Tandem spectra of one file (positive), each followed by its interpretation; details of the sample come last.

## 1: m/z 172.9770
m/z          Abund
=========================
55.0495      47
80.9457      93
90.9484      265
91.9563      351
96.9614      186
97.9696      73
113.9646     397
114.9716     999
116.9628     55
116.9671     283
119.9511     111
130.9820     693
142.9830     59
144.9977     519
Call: Likely inorganic or metal-containing ion. (p = 0.80). Retention 788 s.

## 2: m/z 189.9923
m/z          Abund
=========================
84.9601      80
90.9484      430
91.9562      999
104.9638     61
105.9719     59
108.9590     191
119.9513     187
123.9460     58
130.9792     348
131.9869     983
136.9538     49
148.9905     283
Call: Likely inorganic or metal-containing ion. (p = 0.80). Retention 792 s.

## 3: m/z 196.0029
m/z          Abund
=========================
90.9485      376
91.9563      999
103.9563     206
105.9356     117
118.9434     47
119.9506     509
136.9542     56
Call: Likely inorganic or metal-containing ion. (p = 0.80). Retention 793 s.

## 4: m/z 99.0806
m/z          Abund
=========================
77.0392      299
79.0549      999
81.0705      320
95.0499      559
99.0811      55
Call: C6H11O+; most likely C6H10O as [M+H]+. No structure assigned. Retention 794 s.

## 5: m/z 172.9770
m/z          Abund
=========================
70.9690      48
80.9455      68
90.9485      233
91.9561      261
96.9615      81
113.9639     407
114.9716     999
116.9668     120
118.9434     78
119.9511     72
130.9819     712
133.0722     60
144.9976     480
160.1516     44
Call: Likely inorganic or metal-containing ion. (p = 0.80). Retention 795 s.

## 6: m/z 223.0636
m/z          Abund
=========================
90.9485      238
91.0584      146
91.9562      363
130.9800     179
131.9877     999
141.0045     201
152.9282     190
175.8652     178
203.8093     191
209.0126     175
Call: Probably not a sample metabolite as such: iron adduct ion, FeC8H15N4+. (p = 0.61). Retention 796 s.

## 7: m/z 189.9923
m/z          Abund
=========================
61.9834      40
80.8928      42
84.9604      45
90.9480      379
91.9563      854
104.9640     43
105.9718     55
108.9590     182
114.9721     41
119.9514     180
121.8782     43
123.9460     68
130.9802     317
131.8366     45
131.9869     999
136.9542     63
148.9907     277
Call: Likely inorganic or metal-containing ion. (p = 0.80). Retention 796 s.

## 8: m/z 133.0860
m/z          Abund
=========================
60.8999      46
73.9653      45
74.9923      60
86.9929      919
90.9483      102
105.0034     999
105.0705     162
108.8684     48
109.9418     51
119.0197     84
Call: Best ion formula, uncertain: C6H13O3+. Much of the strong signal is not assigned to this ion. Retention 796 s.

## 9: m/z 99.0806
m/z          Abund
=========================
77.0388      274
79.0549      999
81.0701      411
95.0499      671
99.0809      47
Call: C6H11O+; most likely C6H10O as [M+H]+. No structure assigned. Retention 797 s.

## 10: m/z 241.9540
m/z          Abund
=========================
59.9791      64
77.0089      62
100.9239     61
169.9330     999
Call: Likely inorganic or metal-containing ion. (p = 0.65). Retention 798 s.

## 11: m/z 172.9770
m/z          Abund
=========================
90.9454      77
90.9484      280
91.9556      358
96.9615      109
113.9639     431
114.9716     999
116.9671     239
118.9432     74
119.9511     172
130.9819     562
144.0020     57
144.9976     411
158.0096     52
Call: Likely inorganic or metal-containing ion. (p = 0.80). Retention 799 s.

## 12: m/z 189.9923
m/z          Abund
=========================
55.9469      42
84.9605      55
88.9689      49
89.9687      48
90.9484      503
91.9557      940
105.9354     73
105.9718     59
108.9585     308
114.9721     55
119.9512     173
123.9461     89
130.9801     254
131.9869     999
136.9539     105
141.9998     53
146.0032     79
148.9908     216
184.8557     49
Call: Likely inorganic or metal-containing ion. (p = 0.80). Retention 800 s.

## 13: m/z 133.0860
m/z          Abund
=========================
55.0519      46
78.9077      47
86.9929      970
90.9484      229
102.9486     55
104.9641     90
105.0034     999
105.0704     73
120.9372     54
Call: Best ion formula, uncertain: C6H13O3+. Much of the strong signal is not assigned to this ion. Retention 800 s.

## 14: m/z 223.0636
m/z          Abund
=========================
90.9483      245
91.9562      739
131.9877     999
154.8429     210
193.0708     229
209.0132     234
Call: Probably not a sample metabolite as such: iron adduct ion, FeC8H15N4+. (p = 0.61). Retention 801 s.

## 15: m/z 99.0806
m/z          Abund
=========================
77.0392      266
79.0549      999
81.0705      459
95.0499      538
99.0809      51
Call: C6H11O+; most likely C6H10O as [M+H]+. No structure assigned. Retention 801 s.

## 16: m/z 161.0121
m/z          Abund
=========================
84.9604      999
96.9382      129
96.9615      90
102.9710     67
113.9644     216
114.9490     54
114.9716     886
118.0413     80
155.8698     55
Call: Likely inorganic or metal-containing ion. (p = 0.80). Retention 802 s.

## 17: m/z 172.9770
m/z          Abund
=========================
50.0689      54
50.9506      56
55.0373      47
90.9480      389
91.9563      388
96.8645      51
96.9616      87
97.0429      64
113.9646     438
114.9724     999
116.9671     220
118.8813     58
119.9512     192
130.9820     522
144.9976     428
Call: Likely inorganic or metal-containing ion. (p = 0.80). Retention 803 s.

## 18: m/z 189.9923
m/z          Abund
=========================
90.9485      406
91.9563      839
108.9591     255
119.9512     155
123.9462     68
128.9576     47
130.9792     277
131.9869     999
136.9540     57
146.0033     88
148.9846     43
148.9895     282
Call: Likely inorganic or metal-containing ion. (p = 0.80). Retention 804 s.

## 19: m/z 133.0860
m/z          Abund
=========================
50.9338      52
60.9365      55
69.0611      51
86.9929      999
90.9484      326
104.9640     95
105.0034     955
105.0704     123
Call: Best ion formula, uncertain: C6H13O3+. Much of the strong signal is not assigned to this ion. Retention 804 s.

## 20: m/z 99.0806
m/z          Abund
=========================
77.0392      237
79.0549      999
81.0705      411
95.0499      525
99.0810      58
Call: C6H11O+; most likely C6H10O as [M+H]+. No structure assigned. Retention 805 s.

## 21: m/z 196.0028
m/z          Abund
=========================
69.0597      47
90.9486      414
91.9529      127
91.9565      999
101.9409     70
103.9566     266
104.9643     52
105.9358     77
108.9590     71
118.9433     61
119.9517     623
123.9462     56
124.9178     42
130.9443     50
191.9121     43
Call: Likely inorganic or metal-containing ion. (p = 0.80). Retention 806 s.

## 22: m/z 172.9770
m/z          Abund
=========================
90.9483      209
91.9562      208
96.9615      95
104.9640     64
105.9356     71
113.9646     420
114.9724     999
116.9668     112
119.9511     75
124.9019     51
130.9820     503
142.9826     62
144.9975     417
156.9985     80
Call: Likely inorganic or metal-containing ion. (p = 0.80). Retention 807 s.

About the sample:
MS platform: Thermo Fusion
This injection: run type: standard; material: metabolite standards
Study: THSTI Mass Spectral Library for Metabolomics
Tags: metabolomics, standards
